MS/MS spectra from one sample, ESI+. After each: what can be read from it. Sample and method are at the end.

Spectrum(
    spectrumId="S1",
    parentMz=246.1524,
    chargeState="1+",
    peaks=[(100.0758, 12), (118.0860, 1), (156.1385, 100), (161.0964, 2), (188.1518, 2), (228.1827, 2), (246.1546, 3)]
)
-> Candidate ion formulas, none certain: C12H24NO2S+ 0.83. If right, neutral C12H23NO2S, [M+H]+. Under C12H24NO2S+: assigned ions: 156.1385 C9H18NO+, 100.0758 C5H10NO+. Retention time: 10.1 min.

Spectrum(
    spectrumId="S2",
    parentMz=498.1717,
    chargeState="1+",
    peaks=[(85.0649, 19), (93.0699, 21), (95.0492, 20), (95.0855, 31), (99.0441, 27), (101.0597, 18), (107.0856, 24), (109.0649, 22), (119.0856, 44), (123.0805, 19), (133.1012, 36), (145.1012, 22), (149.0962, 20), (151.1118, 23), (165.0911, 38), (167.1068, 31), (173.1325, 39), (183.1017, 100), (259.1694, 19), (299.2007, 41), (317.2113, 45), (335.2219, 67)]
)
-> Low-mass fragments fit 173.1325 C13H17+, 167.1068 C10H15O2+, 151.1118 C10H15O+, 119.0856 C9H11+, 109.0649 C7H9O+, 107.0856 C8H11+, 101.0597 C5H9O2+, 99.0441 C5H7O2+, 95.0855 C7H11+, 95.0492 C6H7O+, 93.0699 C7H9+, 85.0649 C5H9O+. Candidate ion formulas, none certain: C17H34NNaO12P+ 0.10. Retention time: 9.4 min.

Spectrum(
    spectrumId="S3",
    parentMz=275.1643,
    peaks=[(93.0700, 30, "C7H9+"), (99.0441, 44, "C5H7O2+"), (105.0700, 30, "C8H9+"), (107.0856, 30, "C8H11+"), (109.0649, 54, "C7H9O+"), (119.0856, 31, "C9H11+"), (123.0805, 34), (133.1013, 34), (135.0804, 36), (147.0804, 30, "C10H11O+"), (157.1013, 43, "C12H13+"), (159.0805, 31, "C11H11O+"), (173.0962, 41, "C12H13O+"), (175.1118, 47, "C12H15O+"), (199.1119, 53, "C14H15O+ (loss of C3H8O2)"), (203.0702, 32, "C12H11O3+ (loss of C5H12)"), (215.1431, 42, "C15H19O+ (loss of C2H4O2)"), (217.1225, 55, "C14H17O2+ (loss of C3H6O)"), (229.1231, 49, "C15H17O2+ (loss of C2H6O)"), (257.1195, 44), (257.1546, 67, "C17H21O2+ (loss of H2O)"), (275.1647, 100, "precursor")]
)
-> C17H23O3+; most likely C17H22O3 as [M+H]+. No structure assigned. Retention time: 7.4 min.

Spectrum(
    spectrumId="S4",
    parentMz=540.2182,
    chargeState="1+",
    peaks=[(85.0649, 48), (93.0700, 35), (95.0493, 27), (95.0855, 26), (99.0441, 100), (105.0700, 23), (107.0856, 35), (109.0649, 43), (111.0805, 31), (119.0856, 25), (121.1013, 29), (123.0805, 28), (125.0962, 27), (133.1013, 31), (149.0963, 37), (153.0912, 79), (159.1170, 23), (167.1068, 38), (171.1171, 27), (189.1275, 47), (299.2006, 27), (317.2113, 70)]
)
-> Low-mass fragments fit 171.1171 C13H15+, 167.1068 C10H15O2+, 159.1170 C12H15+, 153.0912 C9H13O2+, 125.0962 C8H13O+, 119.0856 C9H11+, 111.0805 C7H11O+, 109.0649 C7H9O+, 107.0856 C8H11+, 105.0700 C8H9+, 99.0441 C5H7O2+, 95.0855 C7H11+, 95.0493 C6H7O+, 93.0700 C7H9+, 85.0649 C5H9O+. Retention time: 10.4 min.

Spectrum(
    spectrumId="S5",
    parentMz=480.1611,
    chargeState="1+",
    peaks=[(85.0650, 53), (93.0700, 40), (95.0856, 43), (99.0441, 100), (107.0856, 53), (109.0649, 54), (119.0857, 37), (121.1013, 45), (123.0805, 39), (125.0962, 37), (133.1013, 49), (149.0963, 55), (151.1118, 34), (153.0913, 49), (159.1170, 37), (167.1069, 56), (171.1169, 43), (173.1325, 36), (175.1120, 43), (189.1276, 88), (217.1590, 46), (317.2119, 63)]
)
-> Low-mass fragments fit 173.1325 C13H17+, 171.1169 C13H15+, 167.1069 C10H15O2+, 159.1170 C12H15+, 153.0913 C9H13O2+, 151.1118 C10H15O+, 125.0962 C8H13O+, 119.0857 C9H11+, 109.0649 C7H9O+, 107.0856 C8H11+, 99.0441 C5H7O2+, 95.0856 C7H11+, 93.0700 C7H9+, 85.0650 C5H9O+. Retention time: 10.4 min.

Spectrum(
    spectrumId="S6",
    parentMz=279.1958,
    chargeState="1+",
    peaks=[(81.0701, 14, "C6H9+"), (93.0700, 11, "C7H9+"), (95.0857, 17, "C7H11+"), (105.0701, 9, "C8H9+"), (107.0856, 29, "C8H11+"), (109.0650, 9, "C7H9O+"), (109.1014, 13, "C8H13+"), (111.1170, 14, "C8H15+"), (119.0856, 12, "C9H11+"), (121.1013, 10), (123.0805, 11), (123.1169, 6, "C9H15+"), (125.0961, 8, "C8H13O+"), (133.1013, 12), (135.1168, 6, "C10H15+"), (145.1015, 9), (149.0236, 100), (151.1120, 27, "C10H15O+"), (159.1170, 6, "C12H15+"), (161.1326, 6, "C12H17+"), (261.1872, 7), (279.1970, 8, "precursor")]
)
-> The ion is C17H27O3+. Retention time: 10.7 min.

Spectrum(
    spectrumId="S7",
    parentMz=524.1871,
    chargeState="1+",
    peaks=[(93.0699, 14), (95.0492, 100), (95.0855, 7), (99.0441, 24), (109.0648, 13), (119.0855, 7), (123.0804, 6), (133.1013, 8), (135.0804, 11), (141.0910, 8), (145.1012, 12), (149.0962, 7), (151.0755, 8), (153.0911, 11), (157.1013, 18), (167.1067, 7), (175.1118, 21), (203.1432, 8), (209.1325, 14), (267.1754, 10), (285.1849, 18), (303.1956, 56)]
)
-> Low-mass fragments fit 157.1013 C12H13+, 153.0911 C9H13O2+, 151.0755 C9H11O2+, 141.0910 C8H13O2+, 119.0855 C9H11+, 109.0648 C7H9O+, 99.0441 C5H7O2+, 95.0855 C7H11+, 95.0492 C6H7O+, 93.0699 C7H9+. Candidate ion formulas, none certain: C23H30N3O11+ 0.13. Retention time: 9.3 min.

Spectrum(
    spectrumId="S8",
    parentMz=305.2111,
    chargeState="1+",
    peaks=[(93.0700, 19, "C7H9+"), (95.0856, 19, "C7H11+"), (99.0441, 20, "C5H7O2+"), (105.0700, 23, "C8H9+"), (107.0856, 22, "C8H11+"), (109.0648, 22, "C7H9O+"), (119.0856, 26, "C9H11+"), (121.0649, 17, "C8H9O+"), (121.1012, 100), (123.0805, 20), (131.0856, 19, "C10H11+"), (133.1012, 17), (135.0805, 20), (145.1013, 21), (147.0805, 38, "C10H11O+"), (147.1170, 15, "C11H15+"), (149.0962, 66), (159.1170, 21, "C12H15+"), (230.1575, 16), (287.1647, 15), (287.2007, 37, "C19H27O2+ (loss of H2O)"), (305.2119, 53, "precursor")]
)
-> C19H29O3+; most likely C19H28O3 as [M+H]+. No structure assigned. Retention time: 7.1 min.

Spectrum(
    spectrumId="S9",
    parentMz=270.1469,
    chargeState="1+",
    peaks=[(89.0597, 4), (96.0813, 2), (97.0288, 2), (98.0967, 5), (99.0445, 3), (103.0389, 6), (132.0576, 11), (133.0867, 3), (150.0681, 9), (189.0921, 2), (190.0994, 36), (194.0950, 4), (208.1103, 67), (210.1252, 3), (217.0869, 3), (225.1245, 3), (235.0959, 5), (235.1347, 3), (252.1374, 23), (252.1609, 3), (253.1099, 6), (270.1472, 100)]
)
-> Neutral losses: H2O to 252.1374. Low-mass fragments fit 98.0967 C6H12N+, 89.0597 C4H9O2+. Retention time: 1.1 min.

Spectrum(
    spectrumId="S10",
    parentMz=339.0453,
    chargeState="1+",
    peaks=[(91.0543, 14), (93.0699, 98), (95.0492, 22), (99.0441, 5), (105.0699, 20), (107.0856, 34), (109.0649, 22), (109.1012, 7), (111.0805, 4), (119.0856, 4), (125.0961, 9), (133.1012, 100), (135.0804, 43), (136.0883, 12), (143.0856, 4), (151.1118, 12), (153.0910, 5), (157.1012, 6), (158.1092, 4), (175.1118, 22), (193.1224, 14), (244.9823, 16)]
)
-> Low-mass fragments fit 125.0961 C8H13O+, 109.1012 C8H13+, 109.0649 C7H9O+, 107.0856 C8H11+, 105.0699 C8H9+, 99.0441 C5H7O2+, 95.0492 C6H7O+, 93.0699 C7H9+, 91.0543 C7H7+. Candidate ion formulas, none certain: C16H16ClO4S+ 0.41; C13H16BrN4O2+ 0.38. Retention time: 7.5 min.

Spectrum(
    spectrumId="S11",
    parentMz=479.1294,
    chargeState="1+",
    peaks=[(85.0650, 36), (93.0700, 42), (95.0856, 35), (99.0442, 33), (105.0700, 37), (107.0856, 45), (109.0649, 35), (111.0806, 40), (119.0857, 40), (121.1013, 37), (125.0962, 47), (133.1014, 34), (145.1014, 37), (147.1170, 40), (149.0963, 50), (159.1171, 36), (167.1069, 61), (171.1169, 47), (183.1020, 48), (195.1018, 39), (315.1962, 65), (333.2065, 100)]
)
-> Low-mass fragments fit 171.1169 C13H15+, 167.1069 C10H15O2+, 159.1171 C12H15+, 147.1170 C11H15+, 125.0962 C8H13O+, 119.0857 C9H11+, 111.0806 C7H11O+, 109.0649 C7H9O+, 107.0856 C8H11+, 105.0700 C8H9+, 99.0442 C5H7O2+, 95.0856 C7H11+, 93.0700 C7H9+, 85.0650 C5H9O+. Retention time: 10.6 min.

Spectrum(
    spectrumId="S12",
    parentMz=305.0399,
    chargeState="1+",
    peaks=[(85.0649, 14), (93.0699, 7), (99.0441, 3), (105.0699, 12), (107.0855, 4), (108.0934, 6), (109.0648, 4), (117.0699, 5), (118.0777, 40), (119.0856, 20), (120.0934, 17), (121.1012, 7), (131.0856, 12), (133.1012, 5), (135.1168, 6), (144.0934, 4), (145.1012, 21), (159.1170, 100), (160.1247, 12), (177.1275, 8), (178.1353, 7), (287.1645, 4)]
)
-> Low-mass fragments fit 93.0699 C7H9+, 85.0649 C5H9O+. Retention time: 6.7 min.

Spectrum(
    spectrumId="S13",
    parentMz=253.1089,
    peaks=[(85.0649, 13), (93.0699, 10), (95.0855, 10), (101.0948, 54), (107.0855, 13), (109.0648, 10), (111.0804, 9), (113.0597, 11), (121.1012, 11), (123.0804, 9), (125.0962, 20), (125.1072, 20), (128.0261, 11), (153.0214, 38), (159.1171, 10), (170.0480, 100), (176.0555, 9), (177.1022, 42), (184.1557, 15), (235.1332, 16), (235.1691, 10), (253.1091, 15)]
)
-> Low-mass fragments fit 159.1171 C12H15+, 125.1072 C7H13N2+, 125.0962 C8H13O+, 113.0597 C6H9O2+, 111.0804 C7H11O+, 109.0648 C7H9O+, 107.0855 C8H11+, 95.0855 C7H11+, 93.0699 C7H9+, 85.0649 C5H9O+. Candidate ion formulas, none certain: C14H13N4O+ 0.35. Retention time: 6.5 min.

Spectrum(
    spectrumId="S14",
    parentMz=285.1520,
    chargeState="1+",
    peaks=[(77.0058, 13, "C2H5OS+"), (79.0544, 11, "C6H7+"), (81.0700, 14, "C6H9+"), (85.0649, 4, "C5H9O+"), (93.0700, 14, "C7H9+"), (95.0492, 10, "C6H7O+"), (95.0856, 14, "C7H11+"), (97.0648, 12, "C6H9O+"), (105.0700, 6, "C8H9+"), (107.0856, 11, "C8H11+"), (109.0649, 7, "C7H9O+"), (109.1012, 6, "C8H13+"), (113.0420, 10, "C6H9S+"), (119.0856, 7, "C9H11+"), (121.1012, 7), (123.0805, 5), (125.0960, 5, "C8H13O+"), (133.1012, 11), (137.0961, 5, "C9H13O+"), (145.1013, 4), (147.1168, 7, "C11H15+"), (285.1525, 100, "precursor")]
)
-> Best ion formula, uncertain: C15H25O3S+. Retention time: 9.4 min.

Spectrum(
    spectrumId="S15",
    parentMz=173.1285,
    peaks=[(83.0857, 9, "C6H11+ (loss of C2H6N2O2)"), (84.0890, 14), (90.0914, 100, "C4H12NO+ (loss of C4H5NO)"), (91.0946, 62), (95.0492, 2), (114.0914, 30, "C6H12NO+ (loss of C2H5NO)"), (131.1179, 14, "C6H15N2O+ (loss of C2H2O)")]
)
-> C8H17N2O2+; most likely C8H16N2O2 as [M+H]+. No structure assigned. Retention time: 1.5 min.

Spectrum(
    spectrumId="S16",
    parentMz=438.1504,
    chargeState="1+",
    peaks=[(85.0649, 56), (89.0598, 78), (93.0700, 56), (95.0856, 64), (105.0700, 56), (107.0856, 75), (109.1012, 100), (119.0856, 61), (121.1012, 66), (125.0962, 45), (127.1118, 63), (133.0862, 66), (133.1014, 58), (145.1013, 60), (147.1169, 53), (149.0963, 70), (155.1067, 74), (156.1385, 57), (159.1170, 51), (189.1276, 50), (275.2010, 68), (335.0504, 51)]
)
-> Low-mass fragments fit 159.1170 C12H15+, 156.1385 C9H18NO+, 155.1067 C9H15O2+, 147.1169 C11H15+, 127.1118 C8H15O+, 125.0962 C8H13O+, 119.0856 C9H11+, 109.1012 C8H13+, 107.0856 C8H11+, 105.0700 C8H9+, 95.0856 C7H11+, 93.0700 C7H9+, 89.0598 C4H9O2+, 85.0649 C5H9O+. Commonly read as 89.0598 (polyethylene glycol unit), though other structures fit. Candidate ion formulas, none certain: C19H24N3O9+ 0.21; C15H30NNaO10P+ 0.19; C21H29NO5PS+ 0.09. Retention time: 10.8 min.

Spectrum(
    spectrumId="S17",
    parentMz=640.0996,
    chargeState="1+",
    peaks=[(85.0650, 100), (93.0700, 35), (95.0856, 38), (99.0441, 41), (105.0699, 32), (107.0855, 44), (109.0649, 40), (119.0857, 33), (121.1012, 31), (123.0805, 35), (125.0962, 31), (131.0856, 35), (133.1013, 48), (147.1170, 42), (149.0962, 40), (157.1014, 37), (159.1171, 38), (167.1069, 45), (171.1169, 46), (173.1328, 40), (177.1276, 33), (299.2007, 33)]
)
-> Candidate ion formulas, none certain: C22H26NO21+ 0.78. Under C22H26NO21+: fragment formulas: 177.1276 C12H17O+, 173.1328 C13H17+, 171.1169 C13H15+, 167.1069 C10H15O2+, 159.1171 C12H15+, 157.1014 C12H13+, 147.1170 C11H15+, 131.0856 C10H11+, 125.0962 C8H13O+, 119.0857 C9H11+, 109.0649 C7H9O+, 107.0855 C8H11+, 105.0699 C8H9+, 99.0441 C5H7O2+, 95.0856 C7H11+, 93.0700 C7H9+, 85.0650 C5H9O+. Retention time: 10.5 min.

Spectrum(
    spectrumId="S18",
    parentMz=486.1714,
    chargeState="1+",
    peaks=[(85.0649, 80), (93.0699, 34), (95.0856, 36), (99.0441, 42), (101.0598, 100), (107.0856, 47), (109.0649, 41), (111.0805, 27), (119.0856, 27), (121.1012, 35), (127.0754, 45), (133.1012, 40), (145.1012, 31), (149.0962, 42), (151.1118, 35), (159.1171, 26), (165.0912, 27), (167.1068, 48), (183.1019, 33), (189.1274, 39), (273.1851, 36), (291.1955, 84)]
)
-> Low-mass fragments fit 167.1068 C10H15O2+, 165.0912 C10H13O2+, 159.1171 C12H15+, 151.1118 C10H15O+, 127.0754 C7H11O2+, 119.0856 C9H11+, 111.0805 C7H11O+, 109.0649 C7H9O+, 107.0856 C8H11+, 101.0598 C5H9O2+, 99.0441 C5H7O2+, 95.0856 C7H11+, 93.0699 C7H9+, 85.0649 C5H9O+. Candidate ion formulas, none certain: C20H28N3O11+ 0.17. Retention time: 9.3 min.

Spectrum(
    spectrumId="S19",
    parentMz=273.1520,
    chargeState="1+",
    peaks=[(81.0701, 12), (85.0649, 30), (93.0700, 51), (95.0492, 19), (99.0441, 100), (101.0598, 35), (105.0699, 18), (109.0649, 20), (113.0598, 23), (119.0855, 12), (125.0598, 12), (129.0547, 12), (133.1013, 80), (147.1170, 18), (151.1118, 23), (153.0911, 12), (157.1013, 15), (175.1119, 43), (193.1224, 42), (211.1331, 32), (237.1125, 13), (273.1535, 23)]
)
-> Candidate ion formulas, none certain: C14H25O3S+ 0.84. Under C14H25O3S+: fragments: 211.1331 C12H19O3+, 193.1224 C12H17O2+, 175.1119 C12H15O+, 157.1013 C12H13+, 153.0911 C9H13O2+, 151.1118 C10H15O+, 147.1170 C11H15+, 129.0547 C6H9O3+, 125.0598 C7H9O2+, 119.0855 C9H11+, 113.0598 C6H9O2+, 109.0649 C7H9O+, 105.0699 C8H9+, 101.0598 C5H9O2+, 99.0441 C5H7O2+, 95.0492 C6H7O+, 93.0700 C7H9+, 85.0649 C5H9O+, 81.0701 C6H9+. Retention time: 3.0 min.

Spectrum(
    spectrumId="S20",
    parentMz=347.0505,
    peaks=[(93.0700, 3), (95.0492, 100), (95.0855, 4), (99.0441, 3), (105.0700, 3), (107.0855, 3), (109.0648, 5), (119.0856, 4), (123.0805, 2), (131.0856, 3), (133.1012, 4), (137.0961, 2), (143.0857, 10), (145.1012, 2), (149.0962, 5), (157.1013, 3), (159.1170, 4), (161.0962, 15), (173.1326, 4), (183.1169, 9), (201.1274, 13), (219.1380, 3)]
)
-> Low-mass fragments fit 143.0857 C11H11+, 95.0492 C6H7O+. Candidate ion formulas, none certain: C15H16BrN4O+ 0.34. Retention time: 8.2 min.

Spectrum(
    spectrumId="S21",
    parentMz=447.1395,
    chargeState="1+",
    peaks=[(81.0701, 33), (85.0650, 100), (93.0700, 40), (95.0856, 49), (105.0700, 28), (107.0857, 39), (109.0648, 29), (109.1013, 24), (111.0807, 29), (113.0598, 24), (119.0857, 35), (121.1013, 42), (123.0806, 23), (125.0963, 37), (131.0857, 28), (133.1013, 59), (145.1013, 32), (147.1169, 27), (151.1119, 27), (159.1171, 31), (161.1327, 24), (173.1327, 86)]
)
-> Low-mass fragments fit 173.1327 C13H17+, 161.1327 C12H17+, 159.1171 C12H15+, 151.1119 C10H15O+, 147.1169 C11H15+, 131.0857 C10H11+, 125.0963 C8H13O+, 119.0857 C9H11+, 113.0598 C6H9O2+, 111.0807 C7H11O+, 109.1013 C8H13+, 109.0648 C7H9O+, 107.0857 C8H11+, 105.0700 C8H9+, 95.0856 C7H11+, 93.0700 C7H9+, 85.0650 C5H9O+, 81.0701 C6H9+. Candidate ion formulas, none certain: C21H23N2O9+ 0.36; C21H28BrN4O2+ 0.09. Retention time: 10.9 min.

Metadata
Source given for the study: environmental samples
Instrument: Q Exactive
Study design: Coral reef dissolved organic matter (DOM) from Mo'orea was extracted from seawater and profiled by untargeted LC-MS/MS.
Material: seawater DOM (PPL extract)
Method: Q Exactive LC-MS/MS, PPL extract
Setting: coral reef, Mo'orea
Project: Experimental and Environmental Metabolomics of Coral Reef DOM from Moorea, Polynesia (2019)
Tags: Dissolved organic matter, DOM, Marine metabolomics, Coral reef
